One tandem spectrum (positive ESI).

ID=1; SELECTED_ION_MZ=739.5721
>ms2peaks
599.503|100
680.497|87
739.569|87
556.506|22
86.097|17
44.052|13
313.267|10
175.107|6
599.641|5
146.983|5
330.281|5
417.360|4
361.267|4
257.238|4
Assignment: C40H81N2NaO6P+; most likely C40H81N2O6P as [M+Na]+. No structure assigned. RT = 5.2 min.
Fragment ions: 86.097 = C5H12N+; 146.983 = C4H4O4P+; 175.107 = C7H15N2O3+; 680.497 = C37H72NNaO6P+; 739.569 = C40H81N2NaO6P+ precursor

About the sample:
Sample origin: Mus musculus
Study design: Stool and cecal contents from mice were compared across groups: germ free controls, mice humanized with microbiota from an alcoholic cirrhosis donor, and those also treated with Lactobacillus rhamnosus GG. The study asks how alcohol-associated microbiota and LGG affect gut metabolism.
This injection: method: Q-TOF positive mode, MS/MS, CSH column
Title: Metabolomics Workbench ST000321 - GNPS - Effects of LGG on current drinkers gut metabolism
Keywords: Metabolomics Workbench, ST000321, Metabolomics
